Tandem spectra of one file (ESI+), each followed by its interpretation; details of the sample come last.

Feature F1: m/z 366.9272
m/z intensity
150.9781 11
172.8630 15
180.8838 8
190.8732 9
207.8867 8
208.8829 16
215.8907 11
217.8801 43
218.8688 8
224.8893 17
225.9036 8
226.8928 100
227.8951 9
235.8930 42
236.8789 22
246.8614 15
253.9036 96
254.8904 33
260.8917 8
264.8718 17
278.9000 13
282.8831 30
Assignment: Likely inorganic or metal-containing ion. Elutes at 12.4 min.

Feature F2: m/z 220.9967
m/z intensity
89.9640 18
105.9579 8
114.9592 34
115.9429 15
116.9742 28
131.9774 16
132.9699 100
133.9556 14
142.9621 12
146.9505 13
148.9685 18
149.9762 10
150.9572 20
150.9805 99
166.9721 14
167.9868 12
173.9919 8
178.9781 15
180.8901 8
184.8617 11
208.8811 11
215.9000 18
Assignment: Likely inorganic or metal-containing ion. Elutes at 12.5 min.

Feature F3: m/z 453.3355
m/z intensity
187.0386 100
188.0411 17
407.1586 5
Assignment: Best ion formula, uncertain: C28H46NaO3+. This ion alone may not settle the call. Elutes at 9.7 min.

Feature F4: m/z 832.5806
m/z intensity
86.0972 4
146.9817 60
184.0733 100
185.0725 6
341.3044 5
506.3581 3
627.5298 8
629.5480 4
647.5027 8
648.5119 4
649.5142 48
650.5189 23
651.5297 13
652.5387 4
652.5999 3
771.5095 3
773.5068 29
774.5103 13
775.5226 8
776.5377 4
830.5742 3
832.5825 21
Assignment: Best ion formula, uncertain: C46H84NNaO8P+. Likely class: Glycerophospholipids. Elutes at 12.2 min.
Peak formulas, by exact mass: 832.5825 C46H84NNaO8P+ precursor; 775.5226 C43H77NaO8P+; 773.5068 C43H75NaO8P+; 341.3044 C21H41O3+; 146.9817 C2H5NaO4P+; 86.0972 C5H12N+

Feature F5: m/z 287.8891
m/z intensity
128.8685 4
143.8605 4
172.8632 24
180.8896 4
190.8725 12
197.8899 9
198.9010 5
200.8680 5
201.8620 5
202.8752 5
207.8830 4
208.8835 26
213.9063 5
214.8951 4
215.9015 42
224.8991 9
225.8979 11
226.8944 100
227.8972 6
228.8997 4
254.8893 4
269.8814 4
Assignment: Likely inorganic or metal-containing ion. Elutes at 12.4 min.

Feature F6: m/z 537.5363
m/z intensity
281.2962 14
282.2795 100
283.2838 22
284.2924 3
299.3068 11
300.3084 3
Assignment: [M+H]+ of C34H68N2O2; a weak lead is N-[2-(hexadecanoylamino)ethyl]hexadecanamide, CCCCCCCCCCCCCCCC(=O)NCCNC(=O)CCCCCCCCCCCCCCC or something close to it. Elutes at 11.3 min.
Structure candidates for C34H68N2O2 [M+H]+, most likely first: N-[2-(hexadecanoylamino)ethyl]hexadecanamide, CCCCCCCCCCCCCCCC(=O)NCCNC(=O)CCCCCCCCCCCCCCC: 68%; something else: 32%
Peak formulas, by exact mass: 299.3068 C18H39N2O+; 282.2795 C18H36NO+; 281.2962 C18H37N2+

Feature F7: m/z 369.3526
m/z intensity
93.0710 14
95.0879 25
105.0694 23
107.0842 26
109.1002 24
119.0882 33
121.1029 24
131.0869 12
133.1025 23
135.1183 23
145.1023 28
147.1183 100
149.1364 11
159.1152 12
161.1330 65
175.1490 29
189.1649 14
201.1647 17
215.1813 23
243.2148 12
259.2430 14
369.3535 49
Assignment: [M+H-2H2O]+ of C27H48O2; a weak lead is 5beta-cholestane-3alpha,7alpha-diol, CC(C)CCCC(C)C1CCC2C3C(O)CC4CC(O)CCC4(C)C3CCC12C or something close to it. Likely class: Steroids and steroid derivatives. Elutes at 10.2 min.
Structure candidates for C27H48O2 [M+H-2H2O]+, most likely first: 5-beta-cholestan-3-beta,6-beta-diol, CC(C)CCCC(C)C1CCC2C3CC(O)C4CC(O)CCC4(C)C3CCC12C: 13%; CC(C)CCCC(C)C1CCC2C3CCC4CC(O)CC(O)C4(C)C3CCC12C: 6%; 5beta-cholestane-3alpha,7alpha-diol, CC(C)CCCC(C)C1CCC2C3C(O)CC4CC(O)CCC4(C)C3CCC12C: 5%; 5alpha-Hydroxycholesterol, CC(C)CCCC(C)C1CCC2C3CCC4(O)CC(O)CCC4(C)C3CCC12C: 5%; something else: 71%
Peak formulas, by exact mass: 369.3535 C27H45+ precursor; 259.2430 C19H31+; 215.1813 C16H23+; 201.1647 C15H21+; 189.1649 C14H21+; 175.1490 C13H19+; 161.1330 C12H17+; 147.1183 C11H15+; 145.1023 C11H13+; 135.1183 C10H15+; 133.1025 C10H13+; 131.0869 C10H11+; 121.1029 C9H13+; 109.1002 C8H13+; 107.0842 C8H11+; 105.0694 C8H9+; 93.0710 C7H9+

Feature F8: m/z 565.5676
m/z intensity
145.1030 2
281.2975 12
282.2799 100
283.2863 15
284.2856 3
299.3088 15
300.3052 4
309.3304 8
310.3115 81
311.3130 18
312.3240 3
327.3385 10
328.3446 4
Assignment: Likely N-[2-(hexadecanoylamino)ethyl]octadecanamide, CCCCCCCCCCCCCCCCCC(=O)NCCNC(=O)CCCCCCCCCCCCCCC or a close isomer (C36H72N2O2, [M+H]+). Likely class: Fatty Acyls. Elutes at 9.3 min.
Structure candidates for C36H72N2O2 [M+H]+, most likely first: N-[2-(hexadecanoylamino)ethyl]octadecanamide, CCCCCCCCCCCCCCCCCC(=O)NCCNC(=O)CCCCCCCCCCCCCCC: 73%; something else: 27%
Peak formulas, by exact mass: 327.3385 C20H43N2O+; 310.3115 C20H40NO+; 309.3304 C20H41N2+; 299.3088 C18H39N2O+; 282.2799 C18H36NO+; 281.2975 C18H37N2+

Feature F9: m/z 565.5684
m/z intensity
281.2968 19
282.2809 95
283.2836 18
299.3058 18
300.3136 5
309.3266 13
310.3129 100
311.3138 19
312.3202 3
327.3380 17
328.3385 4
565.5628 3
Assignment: Likely N-[2-(hexadecanoylamino)ethyl]octadecanamide, CCCCCCCCCCCCCCCCCC(=O)NCCNC(=O)CCCCCCCCCCCCCCC or a close isomer (C36H72N2O2, [M+H]+). Likely class: Fatty Acyls. Elutes at 9.3 min.
Structure candidates for C36H72N2O2 [M+H]+, most likely first: N-[2-(hexadecanoylamino)ethyl]octadecanamide, CCCCCCCCCCCCCCCCCC(=O)NCCNC(=O)CCCCCCCCCCCCCCC: 73%; something else: 27%
Peak formulas, by exact mass: 565.5628 C36H73N2O2+ precursor; 327.3380 C20H43N2O+; 310.3129 C20H40NO+; 309.3266 C20H41N2+; 299.3058 C18H39N2O+; 282.2809 C18H36NO+; 281.2968 C18H37N2+

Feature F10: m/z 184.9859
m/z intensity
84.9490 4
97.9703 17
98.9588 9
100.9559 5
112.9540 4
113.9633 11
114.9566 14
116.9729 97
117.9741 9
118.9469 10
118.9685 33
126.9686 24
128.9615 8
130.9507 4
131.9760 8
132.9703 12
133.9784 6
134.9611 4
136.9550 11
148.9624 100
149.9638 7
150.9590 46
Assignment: Likely inorganic or metal-containing ion. Elutes at 12.2 min.

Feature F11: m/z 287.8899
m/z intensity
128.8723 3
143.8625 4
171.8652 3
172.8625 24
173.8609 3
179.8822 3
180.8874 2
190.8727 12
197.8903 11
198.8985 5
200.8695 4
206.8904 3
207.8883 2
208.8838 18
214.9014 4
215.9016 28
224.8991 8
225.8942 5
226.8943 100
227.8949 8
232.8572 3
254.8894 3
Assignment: Likely inorganic or metal-containing ion. Elutes at 12.4 min.

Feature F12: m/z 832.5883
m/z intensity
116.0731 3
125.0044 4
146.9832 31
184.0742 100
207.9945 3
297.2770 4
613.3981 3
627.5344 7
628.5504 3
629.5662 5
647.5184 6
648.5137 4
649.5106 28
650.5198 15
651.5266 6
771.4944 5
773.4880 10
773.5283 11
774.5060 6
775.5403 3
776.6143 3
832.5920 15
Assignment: Best ion formula, uncertain: C46H84NNaO8P+. Likely class: Glycerophospholipids. Elutes at 10.0 min.
Peak formulas, by exact mass: 832.5920 C46H84NNaO8P+ precursor; 774.5060 C42H74NNaO8P+

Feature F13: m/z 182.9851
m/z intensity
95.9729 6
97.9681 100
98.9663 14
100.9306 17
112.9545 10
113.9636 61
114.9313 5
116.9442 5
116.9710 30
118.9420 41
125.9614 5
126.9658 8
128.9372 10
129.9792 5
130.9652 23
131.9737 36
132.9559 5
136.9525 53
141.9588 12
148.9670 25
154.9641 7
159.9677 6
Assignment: Likely inorganic or metal-containing ion. Elutes at 12.5 min.

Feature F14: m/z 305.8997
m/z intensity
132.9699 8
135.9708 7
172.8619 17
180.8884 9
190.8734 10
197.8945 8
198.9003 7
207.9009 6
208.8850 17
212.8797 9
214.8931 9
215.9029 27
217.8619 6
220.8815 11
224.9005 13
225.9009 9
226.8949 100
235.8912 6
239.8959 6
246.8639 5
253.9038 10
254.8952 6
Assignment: Likely inorganic or metal-containing ion. Elutes at 12.4 min.

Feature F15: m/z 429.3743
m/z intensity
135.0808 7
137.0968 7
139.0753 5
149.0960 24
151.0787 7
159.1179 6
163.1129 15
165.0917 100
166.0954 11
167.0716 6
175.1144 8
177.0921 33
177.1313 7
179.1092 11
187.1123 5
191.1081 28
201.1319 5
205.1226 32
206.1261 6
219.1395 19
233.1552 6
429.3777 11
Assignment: Best ion formula, uncertain: C29H49O2+. Elutes at 9.7 min.
Structure candidates, most likely first: Cc1c(C)c2c(c(C)c1O)C=CC(C)(CCCC(C)CCCC(C)CCCC(C)C)O2 as [M+H]+: 30%; Tocopherylquinone, CC1=C(C)C(=O)C(CCC(C)(O)CCCC(C)CCCC(C)CCCC(C)C)=C(C)C1=O as [M+H-H2O]+: 7%; something else: 63%
Peak formulas, by exact mass: 429.3777 C29H49O2+ precursor; 233.1552 C15H21O2+; 219.1395 C14H19O2+; 205.1226 C13H17O2+; 191.1081 C12H15O2+; 187.1123 C13H15O+; 179.1092 C11H15O2+; 177.0921 C11H13O2+; 175.1144 C12H15O+; 165.0917 C10H13O2+; 163.1129 C11H15O+; 159.1179 C12H15+; 149.0960 C10H13O+; 139.0753 C8H11O2+; 137.0968 C9H13O+; 135.0808 C9H11O+

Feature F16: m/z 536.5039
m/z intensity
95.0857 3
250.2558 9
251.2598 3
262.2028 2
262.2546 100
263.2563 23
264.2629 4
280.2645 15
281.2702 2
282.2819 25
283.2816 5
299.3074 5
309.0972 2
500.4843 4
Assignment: A weak lead: Cer 34:2;O2, C34H65NO3, [M+H]+. Elutes at 10.0 min.
Peak formulas, by exact mass: 282.2819 C18H36NO+; 280.2645 C18H34NO+; 262.2546 C18H32N+; 250.2558 C17H32N+

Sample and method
Organism: Homo sapiens
Instrument: maXis
Study design: Plasma from patients with Staphylococcus aureus infection was profiled by untargeted LC-MS/MS to find infection biomarkers.
Material: plasma
Study: S aureus infection biomarkers
